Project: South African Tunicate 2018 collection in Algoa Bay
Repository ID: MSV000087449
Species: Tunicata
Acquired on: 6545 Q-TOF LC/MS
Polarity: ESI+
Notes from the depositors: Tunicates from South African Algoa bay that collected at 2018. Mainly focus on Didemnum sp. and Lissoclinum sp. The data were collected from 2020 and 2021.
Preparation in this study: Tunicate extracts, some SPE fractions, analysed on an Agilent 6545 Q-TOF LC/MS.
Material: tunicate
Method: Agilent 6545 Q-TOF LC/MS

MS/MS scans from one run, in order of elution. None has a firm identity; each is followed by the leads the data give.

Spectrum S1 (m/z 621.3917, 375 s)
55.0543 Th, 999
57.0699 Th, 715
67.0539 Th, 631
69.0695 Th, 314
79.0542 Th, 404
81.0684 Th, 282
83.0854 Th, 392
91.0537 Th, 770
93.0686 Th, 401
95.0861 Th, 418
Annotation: By mass alone: 95.0861 C7H11+, 91.0537 C7H7+, 83.0854 C6H11+, 79.0542 C6H7+, 69.0695 C5H9+, 67.0539 C5H7+, 57.0699 C4H9+, 55.0543 C4H7+. Commonly read as 91.0537 (benzyl or tropylium), though other structures fit. Formula: undetermined. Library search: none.

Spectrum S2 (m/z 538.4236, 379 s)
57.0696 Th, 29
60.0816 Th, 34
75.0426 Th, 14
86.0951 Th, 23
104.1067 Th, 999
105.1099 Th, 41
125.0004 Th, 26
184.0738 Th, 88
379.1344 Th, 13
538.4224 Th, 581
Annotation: C28H61NO6P+; most likely C28H60NO6P as [M+H]+. No structure assigned. Class: Glycerophospholipids. (p = 0.87).
Peaks: 538.4224 = precursor | 104.1067 = C5H14NO+

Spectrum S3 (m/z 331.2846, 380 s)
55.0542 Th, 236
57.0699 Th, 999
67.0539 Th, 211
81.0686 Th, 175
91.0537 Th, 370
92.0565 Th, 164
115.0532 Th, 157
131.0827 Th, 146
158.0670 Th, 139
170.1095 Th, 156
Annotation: Tentative composition C19H39O4+. (p = 0.82).
Peaks: 91.0537 = C7H7+ | 67.0539 = C5H7+ | 57.0699 = C4H9+ | 55.0542 = C4H7+

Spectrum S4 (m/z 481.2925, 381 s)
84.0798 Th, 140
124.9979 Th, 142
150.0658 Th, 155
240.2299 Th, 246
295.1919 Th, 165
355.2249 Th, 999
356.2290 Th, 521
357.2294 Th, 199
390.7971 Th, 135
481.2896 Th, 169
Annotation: Formula: undetermined. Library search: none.

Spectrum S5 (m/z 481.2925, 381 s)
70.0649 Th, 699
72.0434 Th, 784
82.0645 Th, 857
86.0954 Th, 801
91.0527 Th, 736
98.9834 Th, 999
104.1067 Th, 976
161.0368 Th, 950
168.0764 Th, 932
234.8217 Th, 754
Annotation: By mass alone: 168.0764 C7H10N3O2+, 104.1067 C5H14NO+, 82.0645 C5H8N+, 70.0649 C4H8N+. Commonly read as 104.1067 (choline), 70.0649 (proline immonium), though other structures fit. Formula: undetermined. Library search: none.

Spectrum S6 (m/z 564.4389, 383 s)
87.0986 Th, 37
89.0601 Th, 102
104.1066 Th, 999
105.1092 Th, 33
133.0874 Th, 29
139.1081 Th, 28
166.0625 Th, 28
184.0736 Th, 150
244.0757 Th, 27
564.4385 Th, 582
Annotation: C30H63NO6P+; most likely C30H62NO6P as [M+H]+. No structure assigned. Class: Glycerophospholipids. (p = 0.94).
Peaks: 564.4385 = precursor | 104.1066 = C5H14NO+

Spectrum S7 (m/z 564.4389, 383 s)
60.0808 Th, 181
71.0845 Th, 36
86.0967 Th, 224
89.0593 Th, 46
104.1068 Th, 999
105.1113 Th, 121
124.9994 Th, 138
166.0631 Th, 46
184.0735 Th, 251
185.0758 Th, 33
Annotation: C30H63NO6P+; most likely C30H62NO6P as [M+H]+. No structure assigned. Class: Glycerophospholipids. (p = 0.91).
Peaks: 166.0631 = C5H13NO3P+ | 124.9994 = C2H6O4P+ | 104.1068 = C5H14NO+ | 86.0967 = C5H12N+ | 60.0808 = C3H10N+

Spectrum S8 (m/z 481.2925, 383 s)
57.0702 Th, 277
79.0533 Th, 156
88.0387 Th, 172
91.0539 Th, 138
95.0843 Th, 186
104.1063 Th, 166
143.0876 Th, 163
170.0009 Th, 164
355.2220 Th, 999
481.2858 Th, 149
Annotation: Tentative composition C28H42NaO5+. This scan alone may not settle the call.

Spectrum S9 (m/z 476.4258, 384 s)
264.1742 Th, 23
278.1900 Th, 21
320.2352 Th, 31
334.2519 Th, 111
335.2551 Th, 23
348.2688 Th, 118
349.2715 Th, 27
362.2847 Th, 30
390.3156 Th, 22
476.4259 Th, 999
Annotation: Candidate ion formulas, none certain: C34H54N+ (69% of fragment height). Under C34H54N+: fragment formulas: 390.3156 C28H40N+, 362.2847 C26H36N+, 348.2688 C25H34N+, 334.2519 C24H32N+, 278.1900 C20H24N+, 264.1742 C19H22N+. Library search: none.

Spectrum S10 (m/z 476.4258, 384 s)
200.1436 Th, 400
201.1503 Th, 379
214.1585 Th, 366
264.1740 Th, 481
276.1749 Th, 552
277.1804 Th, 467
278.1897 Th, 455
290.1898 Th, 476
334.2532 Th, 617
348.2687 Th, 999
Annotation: Formula: undetermined. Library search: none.

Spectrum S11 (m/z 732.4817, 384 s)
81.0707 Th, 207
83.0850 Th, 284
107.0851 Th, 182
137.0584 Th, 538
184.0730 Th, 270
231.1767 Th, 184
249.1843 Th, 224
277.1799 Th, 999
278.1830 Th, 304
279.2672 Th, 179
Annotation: Tentatively the lipid PS 32:2 (C38H70NO10P, [M+H]+). (p = 0.58).
Peaks: 279.2672 = C19H35O+ | 277.1799 = C17H25O3+ | 249.1843 = C16H25O2+ | 107.0851 = C8H11+ | 83.0850 = C6H11+ | 81.0707 = C6H9+

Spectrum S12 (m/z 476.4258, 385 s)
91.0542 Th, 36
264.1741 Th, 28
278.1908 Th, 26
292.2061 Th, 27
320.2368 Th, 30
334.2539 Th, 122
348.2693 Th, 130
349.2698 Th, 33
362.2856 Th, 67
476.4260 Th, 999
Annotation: Candidate ion formulas, none certain: C34H54N+ (73% of fragment height). Under C34H54N+: fragments: 362.2856 C26H36N+, 348.2693 C25H34N+, 334.2539 C24H32N+, 320.2368 C23H30N+, 292.2061 C21H26N+, 278.1908 C20H24N+, 264.1741 C19H22N+, 91.0542 C7H7+. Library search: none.

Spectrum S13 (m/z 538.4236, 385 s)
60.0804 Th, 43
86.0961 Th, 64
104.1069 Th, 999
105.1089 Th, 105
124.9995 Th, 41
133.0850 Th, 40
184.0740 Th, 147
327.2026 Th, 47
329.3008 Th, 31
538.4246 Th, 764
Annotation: C28H61NO6P+; most likely C28H60NO6P as [M+H]+. No structure assigned. (p = 0.84).
Peaks: 538.4246 = precursor | 124.9995 = C2H6O4P+ | 104.1069 = C5H14NO+ | 86.0961 = C5H12N+ | 60.0804 = C3H10N+

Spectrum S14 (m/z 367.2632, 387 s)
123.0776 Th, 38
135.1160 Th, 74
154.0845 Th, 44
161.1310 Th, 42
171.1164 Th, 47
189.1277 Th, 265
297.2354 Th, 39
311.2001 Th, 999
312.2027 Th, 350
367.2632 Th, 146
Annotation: Tentative composition C25H35O2+. (p = 0.79).
Peaks: 367.2632 = precursor | 311.2001 = C21H27O2+ | 189.1277 = C13H17O+ | 171.1164 = C13H15+ | 135.1160 = C10H15+

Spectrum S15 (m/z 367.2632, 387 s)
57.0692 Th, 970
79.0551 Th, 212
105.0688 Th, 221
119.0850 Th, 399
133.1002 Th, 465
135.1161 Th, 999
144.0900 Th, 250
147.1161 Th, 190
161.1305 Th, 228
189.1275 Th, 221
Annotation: By mass alone: 147.1161 C11H15+, 135.1161 C10H15+, 119.0850 C9H11+, 79.0551 C6H7+, 57.0692 C4H9+. Formula: undetermined. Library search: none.

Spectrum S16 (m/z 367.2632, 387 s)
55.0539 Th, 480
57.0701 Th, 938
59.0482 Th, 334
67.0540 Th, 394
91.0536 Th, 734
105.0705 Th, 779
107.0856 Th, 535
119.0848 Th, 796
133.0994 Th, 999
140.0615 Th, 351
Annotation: Tentative composition C25H35O2+. (p = 0.87).
Peaks: 140.0615 = C11H8+• | 119.0848 = C9H11+ | 107.0856 = C8H11+ | 105.0705 = C8H9+ | 91.0536 = C7H7+ | 67.0540 = C5H7+ | 59.0482 = C3H7O+ | 57.0701 = C4H9+ | 55.0539 = C4H7+

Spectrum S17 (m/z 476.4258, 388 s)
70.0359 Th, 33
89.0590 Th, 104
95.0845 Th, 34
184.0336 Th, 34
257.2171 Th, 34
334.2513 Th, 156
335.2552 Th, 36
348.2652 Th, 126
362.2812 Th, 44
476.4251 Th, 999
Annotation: By mass alone: 89.0590 C4H9O2+. Commonly read as 89.0590 (polyethylene glycol unit), though other structures fit. Formula: undetermined. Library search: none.

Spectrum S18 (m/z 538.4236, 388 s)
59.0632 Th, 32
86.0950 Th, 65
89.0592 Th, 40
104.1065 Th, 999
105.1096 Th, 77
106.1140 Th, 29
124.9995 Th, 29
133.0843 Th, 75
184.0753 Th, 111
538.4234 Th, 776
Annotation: Composition C28H61NO6P+; not identified further. Class: Glycerophospholipids. This scan alone may not settle the call. (p = 0.98).
Peaks: 538.4234 = precursor | 104.1065 = C5H14NO+

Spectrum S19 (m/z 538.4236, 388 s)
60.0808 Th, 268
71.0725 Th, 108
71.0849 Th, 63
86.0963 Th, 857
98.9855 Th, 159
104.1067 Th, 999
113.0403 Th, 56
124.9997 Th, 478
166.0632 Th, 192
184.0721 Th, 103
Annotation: C28H61NO6P+; most likely C28H60NO6P as [M+H]+. No structure assigned. (p = 0.85).
Peaks: 166.0632 = C5H13NO3P+ | 124.9997 = C2H6O4P+ | 104.1067 = C5H14NO+ | 86.0963 = C5H12N+ | 71.0849 = C5H11+ | 60.0808 = C3H10N+

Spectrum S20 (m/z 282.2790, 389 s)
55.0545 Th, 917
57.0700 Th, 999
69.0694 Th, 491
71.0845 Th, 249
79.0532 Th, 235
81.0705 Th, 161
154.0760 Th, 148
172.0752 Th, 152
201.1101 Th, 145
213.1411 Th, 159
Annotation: Composition C18H36NO+; not identified further. This scan alone may not settle the call. (p = 0.98).
Peaks: 81.0705 = C6H9+ | 79.0532 = C6H7+ | 69.0694 = C5H9+ | 57.0700 = C4H9+ | 55.0545 = C4H7+

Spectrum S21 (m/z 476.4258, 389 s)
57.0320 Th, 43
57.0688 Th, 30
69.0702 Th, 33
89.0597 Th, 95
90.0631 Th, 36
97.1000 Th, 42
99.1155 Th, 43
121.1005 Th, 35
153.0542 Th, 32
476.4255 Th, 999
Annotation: By mass alone: 121.1005 C9H13+, 89.0597 C4H9O2+, 69.0702 C5H9+. Commonly read as 89.0597 (polyethylene glycol unit), though other structures fit. Formula: undetermined. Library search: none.

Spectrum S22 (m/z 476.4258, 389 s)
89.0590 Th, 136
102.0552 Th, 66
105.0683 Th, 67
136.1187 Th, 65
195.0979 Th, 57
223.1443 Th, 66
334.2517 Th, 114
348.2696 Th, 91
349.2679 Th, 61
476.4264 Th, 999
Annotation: By mass alone: 102.0552 C4H8NO2+, 89.0590 C4H9O2+. Commonly read as 89.0590 (polyethylene glycol unit), though other structures fit. Formula: undetermined. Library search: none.

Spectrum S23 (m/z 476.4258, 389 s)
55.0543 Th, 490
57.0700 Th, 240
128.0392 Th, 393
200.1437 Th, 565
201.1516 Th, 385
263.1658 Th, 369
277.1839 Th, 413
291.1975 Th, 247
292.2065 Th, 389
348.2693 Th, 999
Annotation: By mass alone: 57.0700 C4H9+, 55.0543 C4H7+. Candidate ion formulas, none certain: C34H54N+ (65% of fragment height). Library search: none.

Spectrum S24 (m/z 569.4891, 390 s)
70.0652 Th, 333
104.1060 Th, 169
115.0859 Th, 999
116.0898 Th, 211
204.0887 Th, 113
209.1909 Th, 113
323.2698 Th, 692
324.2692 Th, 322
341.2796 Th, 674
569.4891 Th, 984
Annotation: C33H65N2O5+; most likely C33H64N2O5 as [M+H]+. No structure assigned. Class: Carboxylic acids and derivatives. (p = 0.95).
Candidates for C33H64N2O5 [M+H]+, with the chance of each: CCCCCCCCCCCCCC(=O)OC(CCCCCC)CCCCCCC(=O)NC(CCCN)C(=O)O 0.25 | CCCCCCCCCCCCCC(=O)OC(CCCCCCCCCCC)CC(=O)NC(CCCN)C(=O)O (in silico) 0.05 | other 0.70
Peaks: 569.4891 = precursor | 341.2796 = C19H37N2O3+ | 323.2698 = C19H35N2O2+ | 209.1909 = C14H25O+ | 115.0859 = C5H11N2O+ | 104.1060 = C5H14NO+ | 70.0652 = C4H8N+

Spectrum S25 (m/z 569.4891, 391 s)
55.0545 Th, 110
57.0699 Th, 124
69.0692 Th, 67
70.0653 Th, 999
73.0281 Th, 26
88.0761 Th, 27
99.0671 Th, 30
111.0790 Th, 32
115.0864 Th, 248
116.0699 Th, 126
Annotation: Tentative composition C33H65N2O5+. Class: Carboxylic acids and derivatives. (p = 0.58).
Candidates for C33H64N2O5 [M+H]+, with the chance of each: 5-amino-2-(9-undecanoyloxyheptadecanoylamino)pentanoic acid, CCCCCCCCCCC(=O)OC(CCCCCCCC)CCCCCCCC(=O)NC(CCCN)C(=O)O 0.14 | 5-amino-2-(9-decanoyloxyoctadecanoylamino)pentanoic acid, CCCCCCCCCC(=O)OC(CCCCCCCCC)CCCCCCCC(=O)NC(CCCN)C(=O)O 0.10 | 5-amino-2-(8-dodecanoyloxyhexadecanoylamino)pentanoic acid, CCCCCCCCCCCC(=O)OC(CCCCCCCC)CCCCCCC(=O)NC(CCCN)C(=O)O 0.09 | CCCCCCCCCCCCCC(=O)OC(CCCCCC)CCCCCCC(=O)NC(CCCN)C(=O)O 0.06 | 5-amino-2-(7-octadecanoyloxydecanoylamino)pentanoic acid, CCCCCCCCCCCCCCCCCC(=O)OC(CCC)CCCCCC(=O)NC(CCCN)C(=O)O 0.05 | other 0.56
Peaks: 116.0699 = C5H10NO2+ | 115.0864 = C5H11N2O+ | 70.0653 = C4H8N+ | 69.0692 = C5H9+ | 57.0699 = C4H9+ | 55.0545 = C4H7+

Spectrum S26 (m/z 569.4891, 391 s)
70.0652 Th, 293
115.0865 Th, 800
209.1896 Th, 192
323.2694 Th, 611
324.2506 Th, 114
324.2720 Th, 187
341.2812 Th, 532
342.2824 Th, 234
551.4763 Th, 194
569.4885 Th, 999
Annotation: C33H65N2O5+; most likely C33H64N2O5 as [M+H]+. No structure assigned. Class: Carboxylic acids and derivatives. (p = 0.98).
Candidates for C33H64N2O5 [M+H]+, with the chance of each: CCCCCCCCCCCCCC(=O)OC(CCCCCC)CCCCCCC(=O)NC(CCCN)C(=O)O 0.25 | CCCCCCCCCCCCCC(=O)OC(CCCCCCCCCCC)CC(=O)NC(CCCN)C(=O)O (in silico) 0.05 | other 0.70
Peaks: 569.4885 = precursor | 551.4763 = C33H63N2O4+ | 341.2812 = C19H37N2O3+ | 323.2694 = C19H35N2O2+ | 209.1896 = C14H25O+ | 115.0865 = C5H11N2O+ | 70.0652 = C4H8N+

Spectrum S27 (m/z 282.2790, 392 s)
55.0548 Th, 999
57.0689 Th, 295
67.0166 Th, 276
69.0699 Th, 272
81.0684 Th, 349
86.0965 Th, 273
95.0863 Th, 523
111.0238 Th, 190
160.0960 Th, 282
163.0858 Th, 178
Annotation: C18H36NO+; most likely C18H35NO as [M+H]+. No structure assigned. (p = 0.86).
Peaks: 95.0863 = C7H11+ | 86.0965 = C5H12N+ | 69.0699 = C5H9+ | 57.0689 = C4H9+ | 55.0548 = C4H7+

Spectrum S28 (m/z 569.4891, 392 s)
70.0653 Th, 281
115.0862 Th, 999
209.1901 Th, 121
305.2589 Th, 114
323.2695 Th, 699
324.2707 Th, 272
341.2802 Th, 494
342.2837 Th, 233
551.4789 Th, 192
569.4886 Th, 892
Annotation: C33H65N2O5+; most likely C33H64N2O5 as [M+H]+. No structure assigned. Class: Carboxylic acids and derivatives. (p = 0.98).
Candidates for C33H64N2O5 [M+H]+, with the chance of each: CCCCCCCCCCCCCC(=O)OC(CCCCCC)CCCCCCC(=O)NC(CCCN)C(=O)O 0.25 | CCCCCCCCCCCCCC(=O)OC(CCCCCCCCCCC)CC(=O)NC(CCCN)C(=O)O (in silico) 0.05 | other 0.70
Peaks: 569.4886 = precursor | 551.4789 = C33H63N2O4+ | 341.2802 = C19H37N2O3+ | 323.2695 = C19H35N2O2+ | 305.2589 = C19H33N2O+ | 209.1901 = C14H25O+ | 115.0862 = C5H11N2O+ | 70.0653 = C4H8N+

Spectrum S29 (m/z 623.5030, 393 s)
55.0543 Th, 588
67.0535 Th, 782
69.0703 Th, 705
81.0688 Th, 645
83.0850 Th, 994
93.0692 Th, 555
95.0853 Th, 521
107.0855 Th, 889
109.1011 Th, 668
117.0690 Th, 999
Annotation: By mass alone: 117.0690 C9H9+, 109.1011 C8H13+, 107.0855 C8H11+, 95.0853 C7H11+, 93.0692 C7H9+, 83.0850 C6H11+, 69.0703 C5H9+, 67.0535 C5H7+, 55.0543 C4H7+. Formula: undetermined. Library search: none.

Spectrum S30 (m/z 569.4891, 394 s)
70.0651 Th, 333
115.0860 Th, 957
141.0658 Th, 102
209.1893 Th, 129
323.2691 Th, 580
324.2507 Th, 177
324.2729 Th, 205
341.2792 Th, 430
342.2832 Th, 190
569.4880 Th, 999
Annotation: C33H65N2O5+; most likely C33H64N2O5 as [M+H]+. No structure assigned. Class: Carboxylic acids and derivatives. (p = 0.98).
Candidates for C33H64N2O5 [M+H]+, with the chance of each: CCCCCCCCCCCCCC(=O)OC(CCCCCC)CCCCCCC(=O)NC(CCCN)C(=O)O 0.25 | CCCCCCCCCCCCCC(=O)OC(CCCCCCCCCCC)CC(=O)NC(CCCN)C(=O)O (in silico) 0.05 | other 0.70
Peaks: 569.4880 = precursor | 341.2792 = C19H37N2O3+ | 323.2691 = C19H35N2O2+ | 209.1893 = C14H25O+ | 141.0658 = C6H9N2O2+ | 115.0860 = C5H11N2O+ | 70.0651 = C4H8N+

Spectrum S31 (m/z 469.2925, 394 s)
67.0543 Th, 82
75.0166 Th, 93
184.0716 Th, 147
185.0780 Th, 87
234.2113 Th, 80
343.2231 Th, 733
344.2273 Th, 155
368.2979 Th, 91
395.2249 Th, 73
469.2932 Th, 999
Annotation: Tentative composition C27H42NaO5+. (p = 0.60).
Peaks: 469.2932 = precursor | 343.2231 = C20H32NaO3+ | 185.0780 = C7H14NaO4+ | 67.0543 = C5H7+

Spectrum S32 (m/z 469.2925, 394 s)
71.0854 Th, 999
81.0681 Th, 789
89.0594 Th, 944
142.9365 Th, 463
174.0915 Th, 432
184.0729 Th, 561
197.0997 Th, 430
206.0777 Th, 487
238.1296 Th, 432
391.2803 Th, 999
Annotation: By mass alone: 89.0594 C4H9O2+, 71.0854 C5H11+. Commonly read as 89.0594 (polyethylene glycol unit), though other structures fit. Formula: undetermined. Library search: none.

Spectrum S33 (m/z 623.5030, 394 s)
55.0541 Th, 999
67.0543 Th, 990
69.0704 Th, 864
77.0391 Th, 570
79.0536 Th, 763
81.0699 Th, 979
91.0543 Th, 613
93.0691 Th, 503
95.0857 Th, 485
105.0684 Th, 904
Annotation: By mass alone: 95.0857 C7H11+, 93.0691 C7H9+, 91.0543 C7H7+, 81.0699 C6H9+, 79.0536 C6H7+, 77.0391 C6H5+, 69.0704 C5H9+, 67.0543 C5H7+, 55.0541 C4H7+. Commonly read as 91.0543 (benzyl or tropylium), though other structures fit. Formula: undetermined. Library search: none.

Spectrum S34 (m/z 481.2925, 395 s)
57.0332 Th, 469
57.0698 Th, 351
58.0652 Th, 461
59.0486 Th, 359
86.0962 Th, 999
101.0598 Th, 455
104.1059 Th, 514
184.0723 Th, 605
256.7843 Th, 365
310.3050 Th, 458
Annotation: By mass alone: 101.0598 C5H9O2+, 86.0962 C5H12N+, 59.0486 C3H7O+, 58.0652 C3H8N+, 57.0698 C4H9+, 57.0332 C3H5O+. Formula: undetermined. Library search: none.
